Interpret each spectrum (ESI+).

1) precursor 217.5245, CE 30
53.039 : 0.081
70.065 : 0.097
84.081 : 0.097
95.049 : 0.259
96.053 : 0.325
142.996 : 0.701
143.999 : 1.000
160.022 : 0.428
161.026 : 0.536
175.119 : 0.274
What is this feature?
Unknown. Retention time: 8.5 min.

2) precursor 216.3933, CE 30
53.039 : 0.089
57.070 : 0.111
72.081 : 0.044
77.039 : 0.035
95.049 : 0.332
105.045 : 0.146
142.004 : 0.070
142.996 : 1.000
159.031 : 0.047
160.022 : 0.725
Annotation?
No confident match or formula. Retention time: 8.5 min.

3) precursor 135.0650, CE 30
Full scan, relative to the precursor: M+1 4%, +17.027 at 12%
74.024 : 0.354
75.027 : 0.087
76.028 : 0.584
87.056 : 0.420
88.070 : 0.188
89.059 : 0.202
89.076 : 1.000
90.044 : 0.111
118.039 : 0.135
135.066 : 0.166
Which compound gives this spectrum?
Losses from the precursor: NH3 to 118.039, CH3NO to 90.044, CH2O2 to 89.059. Low-mass fragments fit 89.059 C4H9O2+, 87.056 C3H7N2O+, 74.024 C2H4NO2+. Possible markers: 89.059 (polyethylene glycol unit). Retention time: 8.6 min.

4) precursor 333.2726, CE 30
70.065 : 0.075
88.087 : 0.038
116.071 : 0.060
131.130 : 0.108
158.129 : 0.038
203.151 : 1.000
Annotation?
Low-mass fragments fit 131.130 C5H15N4+, 116.071 C5H10NO2+, 70.065 C4H8N+. Retention time: 8.8 min.

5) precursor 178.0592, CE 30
61.040 : 1.000
62.037 : 0.172
62.043 : 0.271
74.024 : 0.115 "C2H4NO2+"
75.027 : 0.076
114.037 : 0.080
117.030 : 0.084
118.034 : 0.135
134.056 : 0.025
135.061 : 0.057
Which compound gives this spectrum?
[M+Na]+ of C6H9N3O2; best candidate, uncertain: histidine, NC(Cc1c[nH]cn1)C(=O)O. Another ion of the same compound would help confirm this. (p = 0.69) The spectrum may be mixed. Retention time: 8.6 min.

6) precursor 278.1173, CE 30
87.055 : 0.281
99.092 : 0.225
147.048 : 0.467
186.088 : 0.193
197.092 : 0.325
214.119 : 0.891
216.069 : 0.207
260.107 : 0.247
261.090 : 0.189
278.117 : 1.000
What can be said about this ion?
Losses from the precursor: NH3 to 261.090, H2O to 260.107. Low-mass fragments fit 99.092 C5H11N2+, 87.055 C3H7N2O+. Retention time: 8.6 min.

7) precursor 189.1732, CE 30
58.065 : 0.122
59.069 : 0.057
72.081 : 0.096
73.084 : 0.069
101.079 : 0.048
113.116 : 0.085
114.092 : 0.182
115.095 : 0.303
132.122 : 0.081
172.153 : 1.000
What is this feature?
Low-mass fragments fit 58.065 C3H8N+. The spectrum may be mixed. Retention time: 8.8 min.

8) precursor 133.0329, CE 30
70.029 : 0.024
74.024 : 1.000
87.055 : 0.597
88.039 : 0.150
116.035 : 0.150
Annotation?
No confident match or formula. The spectrum may be mixed. Retention time: 8.7 min.

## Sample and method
Organism: Arabidopsis thaliana
Acquired on: Thermo Q Exactive HF hybrid Orbitrap
Material: plant tissue
Method: HILIC amide, positive mode
Data set: Arabidopsis Nit1 knockout metabolomics
Accession: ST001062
